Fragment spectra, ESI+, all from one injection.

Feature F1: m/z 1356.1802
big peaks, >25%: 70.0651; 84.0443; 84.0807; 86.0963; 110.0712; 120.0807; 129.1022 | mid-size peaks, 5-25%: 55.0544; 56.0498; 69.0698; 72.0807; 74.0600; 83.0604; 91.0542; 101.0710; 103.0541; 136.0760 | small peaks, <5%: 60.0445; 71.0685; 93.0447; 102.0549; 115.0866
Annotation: By mass alone: 136.0760 C8H10NO+, 129.1022 C6H13N2O+, 120.0807 C8H10N+, 110.0712 C5H8N3+, 103.0541 C8H7+, 101.0710 C4H9N2O+, 91.0542 C7H7+, 86.0963 C5H12N+, 84.0807 C5H10N+, 84.0443 C4H6NO+, 83.0604 C4H7N2+, 74.0600 C3H8NO+, 72.0807 C4H10N+, 70.0651 C4H8N+, 69.0698 C5H9+, 56.0498 C3H6N+, 55.0544 C4H7+. Commonly read as 136.0760 (tyrosine immonium), 120.0807 (phenylalanine immonium), 110.0712 (histidine immonium), though other structures fit. Observed at 5.3 min.

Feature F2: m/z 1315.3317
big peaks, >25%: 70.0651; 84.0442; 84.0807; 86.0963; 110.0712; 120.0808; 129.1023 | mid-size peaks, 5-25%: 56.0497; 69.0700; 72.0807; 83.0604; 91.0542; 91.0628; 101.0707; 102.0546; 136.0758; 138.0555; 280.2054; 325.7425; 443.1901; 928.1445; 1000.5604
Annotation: By mass alone: 138.0555 C7H8NO2+, 136.0758 C8H10NO+, 129.1023 C6H13N2O+, 120.0808 C8H10N+, 110.0712 C5H8N3+, 102.0546 C4H8NO2+, 101.0707 C4H9N2O+, 91.0542 C7H7+, 86.0963 C5H12N+, 84.0807 C5H10N+, 84.0442 C4H6NO+, 83.0604 C4H7N2+, 72.0807 C4H10N+, 70.0651 C4H8N+, 69.0700 C5H9+, 56.0497 C3H6N+. Commonly read as 136.0758 (tyrosine immonium), 120.0808 (phenylalanine immonium), 110.0712 (histidine immonium), though other structures fit. Observed at 5.3 min.

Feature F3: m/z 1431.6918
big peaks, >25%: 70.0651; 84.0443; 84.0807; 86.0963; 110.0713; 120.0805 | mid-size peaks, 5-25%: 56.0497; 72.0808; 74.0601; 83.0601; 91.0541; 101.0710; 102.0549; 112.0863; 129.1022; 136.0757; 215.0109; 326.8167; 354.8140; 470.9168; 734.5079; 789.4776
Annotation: By mass alone: 136.0757 C8H10NO+, 129.1022 C6H13N2O+, 120.0805 C8H10N+, 112.0863 C5H10N3+, 110.0713 C5H8N3+, 102.0549 C4H8NO2+, 101.0710 C4H9N2O+, 91.0541 C7H7+, 86.0963 C5H12N+, 84.0807 C5H10N+, 84.0443 C4H6NO+, 83.0601 C4H7N2+, 74.0601 C3H8NO+, 72.0808 C4H10N+, 70.0651 C4H8N+, 56.0497 C3H6N+. Commonly read as 136.0757 (tyrosine immonium), 120.0805 (phenylalanine immonium), 110.0713 (histidine immonium), though other structures fit. Observed at 5.3 min.

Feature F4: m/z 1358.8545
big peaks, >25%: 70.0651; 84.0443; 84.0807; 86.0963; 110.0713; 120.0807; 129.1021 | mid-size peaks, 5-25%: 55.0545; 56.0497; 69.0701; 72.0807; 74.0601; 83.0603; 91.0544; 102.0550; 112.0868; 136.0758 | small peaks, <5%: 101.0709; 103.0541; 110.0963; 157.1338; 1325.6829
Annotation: By mass alone: 136.0758 C8H10NO+, 129.1021 C6H13N2O+, 120.0807 C8H10N+, 112.0868 C5H10N3+, 110.0713 C5H8N3+, 102.0550 C4H8NO2+, 91.0544 C7H7+, 86.0963 C5H12N+, 84.0807 C5H10N+, 84.0443 C4H6NO+, 83.0603 C4H7N2+, 74.0601 C3H8NO+, 72.0807 C4H10N+, 70.0651 C4H8N+, 69.0701 C5H9+, 56.0497 C3H6N+, 55.0545 C4H7+. Commonly read as 136.0758 (tyrosine immonium), 120.0807 (phenylalanine immonium), 110.0713 (histidine immonium), though other structures fit. Observed at 5.3 min.

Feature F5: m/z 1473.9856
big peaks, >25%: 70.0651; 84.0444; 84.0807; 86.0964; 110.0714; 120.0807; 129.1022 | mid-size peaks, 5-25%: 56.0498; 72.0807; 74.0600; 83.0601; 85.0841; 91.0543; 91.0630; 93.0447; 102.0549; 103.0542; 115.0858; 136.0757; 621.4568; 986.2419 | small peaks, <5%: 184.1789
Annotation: By mass alone: 136.0757 C8H10NO+, 129.1022 C6H13N2O+, 120.0807 C8H10N+, 110.0714 C5H8N3+, 103.0542 C8H7+, 102.0549 C4H8NO2+, 93.0447 C5H5N2+, 91.0543 C7H7+, 86.0964 C5H12N+, 84.0807 C5H10N+, 84.0444 C4H6NO+, 83.0601 C4H7N2+, 74.0600 C3H8NO+, 72.0807 C4H10N+, 70.0651 C4H8N+, 56.0498 C3H6N+. Commonly read as 120.0807 (phenylalanine immonium), 110.0714 (histidine immonium), 86.0964 (leucine or isoleucine immonium), though other structures fit. Observed at 5.2 min.

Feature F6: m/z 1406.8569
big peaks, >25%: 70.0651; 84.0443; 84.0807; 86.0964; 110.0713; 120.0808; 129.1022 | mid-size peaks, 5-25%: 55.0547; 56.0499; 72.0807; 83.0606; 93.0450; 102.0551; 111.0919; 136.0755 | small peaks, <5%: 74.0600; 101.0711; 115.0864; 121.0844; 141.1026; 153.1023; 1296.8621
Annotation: By mass alone: 136.0755 C8H10NO+, 129.1022 C6H13N2O+, 120.0808 C8H10N+, 111.0919 C6H11N2+, 110.0713 C5H8N3+, 102.0551 C4H8NO2+, 93.0450 C5H5N2+, 86.0964 C5H12N+, 84.0807 C5H10N+, 84.0443 C4H6NO+, 83.0606 C4H7N2+, 72.0807 C4H10N+, 70.0651 C4H8N+, 56.0499 C3H6N+, 55.0547 C4H7+. Commonly read as 136.0755 (tyrosine immonium), 120.0808 (phenylalanine immonium), 110.0713 (histidine immonium), though other structures fit. Observed at 5.5 min.

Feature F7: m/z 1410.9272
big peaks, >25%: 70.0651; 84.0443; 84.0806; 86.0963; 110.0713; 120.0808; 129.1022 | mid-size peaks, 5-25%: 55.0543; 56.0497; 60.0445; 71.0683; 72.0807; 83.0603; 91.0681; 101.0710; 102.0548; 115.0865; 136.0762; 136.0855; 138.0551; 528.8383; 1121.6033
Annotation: By mass alone: 138.0551 C7H8NO2+, 136.0762 C8H10NO+, 129.1022 C6H13N2O+, 120.0808 C8H10N+, 115.0865 C5H11N2O+, 110.0713 C5H8N3+, 102.0548 C4H8NO2+, 101.0710 C4H9N2O+, 86.0963 C5H12N+, 84.0806 C5H10N+, 84.0443 C4H6NO+, 83.0603 C4H7N2+, 72.0807 C4H10N+, 70.0651 C4H8N+, 60.0445 C2H6NO+, 56.0497 C3H6N+, 55.0543 C4H7+. Commonly read as 136.0762 (tyrosine immonium), 120.0808 (phenylalanine immonium), 110.0713 (histidine immonium), though other structures fit. Observed at 5.3 min.

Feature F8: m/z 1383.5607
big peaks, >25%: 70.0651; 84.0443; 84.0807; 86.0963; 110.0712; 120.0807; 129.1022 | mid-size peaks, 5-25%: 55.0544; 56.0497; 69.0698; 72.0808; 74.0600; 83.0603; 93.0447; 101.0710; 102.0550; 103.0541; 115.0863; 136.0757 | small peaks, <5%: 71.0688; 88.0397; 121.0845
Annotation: By mass alone: 136.0757 C8H10NO+, 129.1022 C6H13N2O+, 120.0807 C8H10N+, 115.0863 C5H11N2O+, 110.0712 C5H8N3+, 103.0541 C8H7+, 102.0550 C4H8NO2+, 101.0710 C4H9N2O+, 93.0447 C5H5N2+, 86.0963 C5H12N+, 84.0807 C5H10N+, 84.0443 C4H6NO+, 83.0603 C4H7N2+, 74.0600 C3H8NO+, 72.0808 C4H10N+, 70.0651 C4H8N+, 69.0698 C5H9+, 56.0497 C3H6N+, 55.0544 C4H7+. Commonly read as 120.0807 (phenylalanine immonium), 110.0712 (histidine immonium), 86.0963 (leucine or isoleucine immonium), though other structures fit. Observed at 5.2 min.

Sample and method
Organism or sample type: Mus musculus
Instrument: Q Exactive
Sample: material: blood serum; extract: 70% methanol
Study: BAAT knockout mouse metabolome
Keywords: Mouse, bile acid, BAAT
